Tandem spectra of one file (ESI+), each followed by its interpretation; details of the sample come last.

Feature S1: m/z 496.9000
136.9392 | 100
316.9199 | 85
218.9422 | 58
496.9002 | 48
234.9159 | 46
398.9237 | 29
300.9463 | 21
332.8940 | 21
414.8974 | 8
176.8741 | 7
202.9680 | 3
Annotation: Likely inorganic or metal-containing ion. Confidence 0.80. RT 0.5 min.

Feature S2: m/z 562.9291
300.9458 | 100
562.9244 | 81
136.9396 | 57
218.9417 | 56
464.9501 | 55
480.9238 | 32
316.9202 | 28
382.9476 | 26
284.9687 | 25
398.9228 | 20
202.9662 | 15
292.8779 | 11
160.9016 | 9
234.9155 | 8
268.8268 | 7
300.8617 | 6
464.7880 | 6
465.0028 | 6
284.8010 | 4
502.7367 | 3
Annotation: Likely inorganic or metal-containing ion. Confidence 0.80. RT 0.5 min.

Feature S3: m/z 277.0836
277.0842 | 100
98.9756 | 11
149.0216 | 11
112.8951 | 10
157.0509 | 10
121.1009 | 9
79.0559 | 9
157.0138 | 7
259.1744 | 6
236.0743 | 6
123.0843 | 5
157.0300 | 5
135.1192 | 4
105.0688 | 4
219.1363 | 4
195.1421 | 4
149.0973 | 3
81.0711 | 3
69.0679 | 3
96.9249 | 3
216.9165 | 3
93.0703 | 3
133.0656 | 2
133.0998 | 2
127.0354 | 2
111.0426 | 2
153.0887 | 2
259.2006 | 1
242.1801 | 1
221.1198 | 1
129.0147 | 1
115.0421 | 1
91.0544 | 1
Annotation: Low-mass fragments fit 149.0973 C10H13O+, 121.1009 C9H13+, 93.0703 C7H9+, 91.0544 C7H7+, 81.0711 C6H9+. RT 0.5 min.

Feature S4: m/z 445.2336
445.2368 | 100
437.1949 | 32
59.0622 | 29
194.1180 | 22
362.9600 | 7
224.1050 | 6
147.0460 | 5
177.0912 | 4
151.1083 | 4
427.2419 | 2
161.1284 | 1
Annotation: Ion formula probably C24H33N2O6+. This ion alone may not settle the call. RT 0.6 min.

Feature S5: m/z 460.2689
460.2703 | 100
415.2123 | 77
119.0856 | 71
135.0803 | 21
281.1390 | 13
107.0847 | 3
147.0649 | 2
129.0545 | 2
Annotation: Ion formula probably C26H38NO6+. Confidence 0.59. RT 0.6 min.
Peaks: 119.0856 C9H11+; 135.0803 C9H11O+; 281.1390 C15H21O5+ (C11H17NO lost); 415.2123 C24H31O6+ (C2H7N lost); 460.2703 C26H38NO6+ (precursor)

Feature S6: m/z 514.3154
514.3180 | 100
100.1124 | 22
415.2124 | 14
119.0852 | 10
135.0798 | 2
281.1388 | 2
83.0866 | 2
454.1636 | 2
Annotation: Formula candidates: C30H44NO6+, score 0.32. Low-mass fragments fit 119.0852 C9H11+, 100.1124 C6H14N+, 83.0866 C6H11+. RT 0.6 min.

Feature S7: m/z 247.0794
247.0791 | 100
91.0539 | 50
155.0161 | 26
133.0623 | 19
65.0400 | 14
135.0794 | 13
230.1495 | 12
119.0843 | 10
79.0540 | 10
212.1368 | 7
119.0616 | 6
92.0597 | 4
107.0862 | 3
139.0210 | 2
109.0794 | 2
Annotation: Ion formula probably C14H15O2S+. Class: Benzene and substituted derivatives. Confidence 0.77. RT 0.6 min.
Chance of each structure for C14H14O2S [M+H]+: 1-methyl-4-(4-methylphenyl)sulfonylbenzene, Cc1ccc(S(=O)(=O)c2ccc(C)cc2)cc1 0.38; something else 0.62
Peaks: 79.0540 C6H7+ (C8H8O2S lost); 91.0539 C7H7+ (C7H8O2S lost); 107.0862 C8H11+ (C6H4O2S lost); 119.0843 C9H11+ (C5H4O2S lost); 135.0794 C9H11O+ (C5H4OS lost); 139.0210 C7H7OS+ (C7H8O lost); 155.0161 C7H7O2S+ (C7H8 lost); 247.0791 C14H15O2S+ (precursor)

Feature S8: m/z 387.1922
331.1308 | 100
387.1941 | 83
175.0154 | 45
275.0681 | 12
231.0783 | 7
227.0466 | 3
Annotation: Ion formula probably C21H27N2O5+. This scan alone may not settle the call. Confidence 0.72. RT 0.7 min.
Peaks: 275.0681 C13H11N2O5+ (C8H16 lost); 331.1308 C17H19N2O5+ (C4H8 lost); 387.1941 C21H27N2O5+ (precursor)

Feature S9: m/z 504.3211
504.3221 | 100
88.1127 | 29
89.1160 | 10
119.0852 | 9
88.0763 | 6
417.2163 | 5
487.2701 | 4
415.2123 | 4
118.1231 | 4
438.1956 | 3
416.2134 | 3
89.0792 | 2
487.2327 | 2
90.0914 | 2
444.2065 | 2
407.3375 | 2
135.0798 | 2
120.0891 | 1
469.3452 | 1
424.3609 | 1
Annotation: Low-mass fragments fit 119.0852 C9H11+, 118.1231 C6H16NO+, 90.0914 C4H12NO+, 88.1127 C5H14N+, 88.0763 C4H10NO+. RT 0.8 min.

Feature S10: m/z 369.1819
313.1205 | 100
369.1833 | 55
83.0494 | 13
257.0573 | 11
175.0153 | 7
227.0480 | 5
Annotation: Ion formula probably C21H25N2O4+. Confidence 0.73. RT 0.8 min.
Peaks: 83.0494 C5H7O+; 257.0573 C13H9N2O4+ (C8H16 lost); 313.1205 C17H17N2O4+ (C4H8 lost); 369.1833 C21H25N2O4+ (precursor)

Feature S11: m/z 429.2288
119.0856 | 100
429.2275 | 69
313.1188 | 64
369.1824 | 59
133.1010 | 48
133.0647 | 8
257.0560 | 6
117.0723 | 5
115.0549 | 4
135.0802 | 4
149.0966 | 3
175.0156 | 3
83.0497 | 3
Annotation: Low-mass fragments fit 133.1010 C10H13+, 119.0856 C9H11+. RT 0.8 min.

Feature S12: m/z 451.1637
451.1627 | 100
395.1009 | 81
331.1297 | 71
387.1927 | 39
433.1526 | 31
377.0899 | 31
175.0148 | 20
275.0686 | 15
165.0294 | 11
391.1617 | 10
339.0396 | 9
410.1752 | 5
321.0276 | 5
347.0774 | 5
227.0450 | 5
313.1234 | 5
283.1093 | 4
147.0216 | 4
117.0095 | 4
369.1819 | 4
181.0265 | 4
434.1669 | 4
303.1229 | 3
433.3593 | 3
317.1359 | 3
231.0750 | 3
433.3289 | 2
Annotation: Formula candidates: C21H28N2O7P+, score 0.40. Neutral losses: H2O to 433.1526, C4H8 to 395.1009. RT 0.8 min.

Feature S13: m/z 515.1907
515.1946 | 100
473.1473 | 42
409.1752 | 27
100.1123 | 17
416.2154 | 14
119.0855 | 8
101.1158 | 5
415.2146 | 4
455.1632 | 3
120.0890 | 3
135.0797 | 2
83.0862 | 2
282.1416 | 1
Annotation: Low-mass fragments fit 119.0855 C9H11+, 100.1123 C6H14N+. RT 0.8 min.

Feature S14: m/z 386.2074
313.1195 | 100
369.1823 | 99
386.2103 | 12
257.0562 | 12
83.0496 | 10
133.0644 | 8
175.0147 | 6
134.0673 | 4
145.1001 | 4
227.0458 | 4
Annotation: Ion formula probably C19H33NO5P+. Confidence 0.57. RT 0.9 min.
Peaks: 83.0496 C5H7O+; 133.0644 C9H9O+; 175.0147 C6H8O4P+; 257.0562 C11H14O5P+ (C8H19N lost); 313.1195 C15H22O5P+ (C4H11N lost); 369.1823 C19H30O5P+ (NH3 lost); 386.2103 C19H33NO5P+ (precursor)

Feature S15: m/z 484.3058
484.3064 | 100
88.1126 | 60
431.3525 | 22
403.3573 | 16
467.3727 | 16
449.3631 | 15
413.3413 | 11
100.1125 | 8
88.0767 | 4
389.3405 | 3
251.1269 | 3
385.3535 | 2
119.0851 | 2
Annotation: Ion formula probably C22H47NO8P+. The call may need more than this one scan. RT 0.9 min.

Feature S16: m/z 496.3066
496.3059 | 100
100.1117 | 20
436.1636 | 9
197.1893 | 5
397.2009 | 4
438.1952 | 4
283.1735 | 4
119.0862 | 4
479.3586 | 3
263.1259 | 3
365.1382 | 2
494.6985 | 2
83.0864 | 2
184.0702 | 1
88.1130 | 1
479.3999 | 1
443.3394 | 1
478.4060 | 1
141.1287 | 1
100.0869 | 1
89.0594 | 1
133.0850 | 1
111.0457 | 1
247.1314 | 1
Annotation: Low-mass fragments fit 119.0862 C9H11+, 100.1117 C6H14N+, 88.1130 C5H14N+, 83.0864 C6H11+. RT 0.9 min.

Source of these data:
Organism or sample type: Homo sapiens
Study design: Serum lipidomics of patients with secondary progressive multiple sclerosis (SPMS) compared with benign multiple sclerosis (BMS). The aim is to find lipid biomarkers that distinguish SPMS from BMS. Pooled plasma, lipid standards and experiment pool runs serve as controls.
Preparation in this study: Serum lipid extraction.
This injection: material: serum; method: LC-QTOF positive mode; clinical group: secondary progressive multiple sclerosis
Dataset: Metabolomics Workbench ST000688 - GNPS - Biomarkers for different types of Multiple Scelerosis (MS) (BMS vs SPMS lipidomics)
